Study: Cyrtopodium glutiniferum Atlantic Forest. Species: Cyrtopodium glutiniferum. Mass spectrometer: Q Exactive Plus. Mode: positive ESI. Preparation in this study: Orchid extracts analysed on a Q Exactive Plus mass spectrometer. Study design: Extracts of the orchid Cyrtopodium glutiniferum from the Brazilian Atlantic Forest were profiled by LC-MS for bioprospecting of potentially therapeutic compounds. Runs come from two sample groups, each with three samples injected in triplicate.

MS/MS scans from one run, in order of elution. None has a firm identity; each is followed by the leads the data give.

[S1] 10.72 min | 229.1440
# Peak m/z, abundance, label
55.0551, 16, C4H7+
67.0550, 15, C5H7+
69.0343, 18, C4H5O+
69.0708, 30, C5H9+
71.0499, 20, C4H7O+
79.0549, 18, C6H7+
81.0345, 39, C5H5O+
81.0705, 27, C6H9+
83.0862, 23, C6H11+
86.0607, 38, 
91.0547, 18, C7H7+
93.0704, 26, C7H9+
95.0863, 19, C7H11+
97.0654, 24, C6H9O+
98.0608, 93, 
107.0858, 16, C8H11+
109.1020, 35, C8H13+
110.0608, 18, 
111.0812, 34, C7H11O+
119.0861, 18, C9H11+
133.1016, 22, C10H13+ (C2H8O4 lost)
134.0606, 35, 
147.1172, 31, C11H15+ (CH6O4 lost)
151.0868, 33, 
159.0922, 96, 
165.1279, 20, C11H17O+ (CH2O2 + H2O lost)
166.0869, 22, 
169.1225, 44, C10H17O2+ (C2H4O2 lost)
193.0985, 19, 
193.1231, 28, C12H17O2+ (2 H2O lost)
194.0820, 29, 
211.1095, 18, 
211.1342, 22, C12H19O3+ (H2O lost)
212.0911, 19, 
212.1078, 100, 
212.1298, 20, 
Interpretation: Ion C12H21O4+, likely [M+H]+ of C12H20O4; structure open.

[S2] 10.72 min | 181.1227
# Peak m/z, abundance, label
65.0395, 5, C5H5+
75.0449, 7, C3H7O2+
79.0551, 7, C6H7+
81.0343, 6, C5H5O+
91.0550, 42, C7H7+ (C4H10O2 lost)
93.0343, 16, C6H5O+ (C5H12O lost)
93.0707, 41, C7H9+ (C4H8O2 lost)
95.0500, 12, C6H7O+ (C5H10O lost)
97.0656, 7, C6H9O+ (C5H8O lost)
103.0550, 23, C8H7+ (C3H10O2 lost)
106.0421, 18, C7H6O+•
107.0862, 10, C8H11+ (C3H6O2 lost)
111.0448, 15, C6H7O2+ (C5H10 lost)
112.9674, 8, 
121.0655, 100, C8H9O+ (C3H8O lost)
121.1017, 11, C9H13+ (C2H4O2 lost)
122.0605, 7, 
122.0690, 14, 
123.0813, 5, C8H11O+ (C3H6O lost)
125.0607, 5, C7H9O2+ (C4H8 lost)
130.9778, 8, 
134.0368, 9, 
135.0808, 7, C9H11O+ (C2H6O lost)
135.1171, 6, C10H15+ (CH2O2 lost)
136.0762, 13, 
137.0604, 19, C8H9O2+ (C3H8 lost)
139.0755, 6, C8H11O2+ (C3H6 lost)
149.0603, 91, 
150.0637, 14, 
153.0915, 22, C9H13O2+ (C2H4 lost)
154.1231, 10, 
163.0757, 7, 
163.0875, 6, 
163.1120, 8, C11H15O+ (H2O lost)
164.0704, 13, 
181.1202, 5, 
Interpretation: Ion C11H17O2+, likely [M+H]+ of C11H16O2; structure open.

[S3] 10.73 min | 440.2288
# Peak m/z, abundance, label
107.0497, 6, C7H7O+
131.0497, 6, C9H7O+
133.0654, 5, C9H9O+
161.0603, 7, C10H9O2+
163.0760, 11, C10H11O2+
167.0709, 100, C9H11O3+
168.0743, 11, 
181.0864, 4, C10H13O3+
193.0867, 13, C11H13O3+
355.1550, 10, C21H23O5+ (CH11NO3 lost)
387.1819, 12, C22H27O6+ (2 H2O + NH3 lost)
405.1922, 30, C22H29O7+ (H2O + NH3 lost)
406.1958, 10, 
Interpretation: [M+NH4]+ of C22H30O8; best candidate, uncertain: 5,5'-Dimethoxysecoisolariciresinol, COc1cc(CC(CO)C(CO)Cc2cc(OC)c(O)c(OC)c2)cc(OC)c1O. Likely class: Dibenzylbutane lignans.
Chance of each structure for C22H30O8 [M+NH4]+: 5,5'-Dimethoxysecoisolariciresinol, COc1cc(CC(CO)C(CO)Cc2cc(OC)c(O)c(OC)c2)cc(OC)c1O (52%); other (48%)

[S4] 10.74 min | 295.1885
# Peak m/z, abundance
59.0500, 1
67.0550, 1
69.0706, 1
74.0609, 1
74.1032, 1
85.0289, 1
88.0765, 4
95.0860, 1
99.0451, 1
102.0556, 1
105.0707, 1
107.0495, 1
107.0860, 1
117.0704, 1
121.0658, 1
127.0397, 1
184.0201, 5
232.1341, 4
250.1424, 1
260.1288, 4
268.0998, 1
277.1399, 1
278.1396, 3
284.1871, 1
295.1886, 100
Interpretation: Small ions: 102.0556 C4H8NO2+, 95.0860 C7H11+, 88.0765 C4H10NO+, 85.0289 C4H5O2+, 74.0609 C3H8NO+, 69.0706 C5H9+, 67.0550 C5H7+.

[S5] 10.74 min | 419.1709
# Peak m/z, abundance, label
90.0557, 19, 
91.0548, 15, C7H7+
95.0497, 13, C6H7O+
107.0499, 20, C7H7O+
121.0652, 27, C8H9O+
123.0443, 13, C7H7O2+
133.0651, 13, C9H9O+
137.0601, 18, C8H9O2+
149.0236, 19, C8H5O3+
149.0604, 26, C9H9O2+
155.0706, 14, C8H11O3+
159.0814, 16, C11H11O+
167.0708, 49, C9H11O3+
177.0554, 17, C10H9O3+
181.0500, 58, C9H9O4+
181.0868, 21, C10H13O3+
183.0662, 18, C9H11O4+
187.0759, 14, C12H11O2+
191.0708, 37, C11H11O3+
209.0812, 37, C11H13O4+
212.1735, 16, 
219.1021, 15, C13H15O3+
247.0753, 15, 
249.1129, 19, C14H17O4+
279.1022, 13, 
307.0968, 14, 
359.1504, 15, C20H23O6+ (C2H4O2 lost)
365.2521, 25, 
369.1365, 25, 
383.1510, 32, C22H23O6+ (2 H2O lost)
387.1454, 100, C21H23O7+ (CH4O lost)
388.1472, 26, 
391.1764, 35, C21H27O7+ (CO lost)
401.1608, 47, C22H25O7+ (H2O lost)
402.1647, 17, 
419.1704, 62, C22H27O8+ precursor
Interpretation: Ion C22H27O8+, likely [M+H]+ of C22H26O8; structure open.
Chance of each structure for C22H26O8 [M+H]+: syringaresinol, COc1cc(C2OCC3C(c4cc(OC)c(O)c(OC)c4)OCC23)cc(OC)c1O (10%); other (90%)

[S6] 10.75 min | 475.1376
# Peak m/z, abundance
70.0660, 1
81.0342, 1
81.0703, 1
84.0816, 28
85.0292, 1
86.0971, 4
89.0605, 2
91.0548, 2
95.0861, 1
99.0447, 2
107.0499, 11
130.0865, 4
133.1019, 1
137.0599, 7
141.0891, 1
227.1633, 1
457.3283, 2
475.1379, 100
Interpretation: Small ions: 107.0499 C7H7O+, 99.0447 C5H7O2+, 91.0548 C7H7+, 89.0605 C4H9O2+, 86.0971 C5H12N+, 84.0816 C5H10N+. Possible markers: 86.0971 (leucine or isoleucine immonium), 84.0816 (lysine or pipecolate immonium).

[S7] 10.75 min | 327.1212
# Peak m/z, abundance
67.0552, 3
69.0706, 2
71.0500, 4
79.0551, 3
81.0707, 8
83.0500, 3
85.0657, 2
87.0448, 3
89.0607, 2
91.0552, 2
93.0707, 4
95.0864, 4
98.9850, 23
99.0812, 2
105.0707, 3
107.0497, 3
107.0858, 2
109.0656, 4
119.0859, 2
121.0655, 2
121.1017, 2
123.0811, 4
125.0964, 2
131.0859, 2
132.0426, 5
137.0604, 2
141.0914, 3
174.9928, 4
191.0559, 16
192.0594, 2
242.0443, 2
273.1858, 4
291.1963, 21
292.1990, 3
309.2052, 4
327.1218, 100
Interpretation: Small ions: 141.0914 C8H13O2+, 137.0604 C8H9O2+, 131.0859 C10H11+, 125.0964 C8H13O+, 123.0811 C8H11O+, 121.1017 C9H13+, 121.0655 C8H9O+, 119.0859 C9H11+, 109.0656 C7H9O+, 107.0858 C8H11+, 107.0497 C7H7O+, 105.0707 C8H9+, 99.0812 C6H11O+, 95.0864 C7H11+, 93.0707 C7H9+, 91.0552 C7H7+, 87.0448 C4H7O2+, 85.0657 C5H9O+, 83.0500 C5H7O+, 81.0707 C6H9+, 79.0551 C6H7+, 69.0706 C5H9+.

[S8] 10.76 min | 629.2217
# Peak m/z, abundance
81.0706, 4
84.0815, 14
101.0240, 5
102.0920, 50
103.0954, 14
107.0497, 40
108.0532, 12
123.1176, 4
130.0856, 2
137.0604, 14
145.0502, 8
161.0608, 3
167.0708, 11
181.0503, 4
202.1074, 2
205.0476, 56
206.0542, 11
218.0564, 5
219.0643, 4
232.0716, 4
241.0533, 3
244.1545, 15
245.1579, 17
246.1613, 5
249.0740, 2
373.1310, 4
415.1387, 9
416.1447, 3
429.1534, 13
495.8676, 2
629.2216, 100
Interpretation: Small ions: 145.0502 C6H9O4+, 137.0604 C8H9O2+, 123.1176 C9H15+, 107.0497 C7H7O+, 102.0920 C5H12NO+, 101.0240 C4H5O3+, 84.0815 C5H10N+, 81.0706 C6H9+. Possible markers: 84.0815 (lysine or pipecolate immonium).
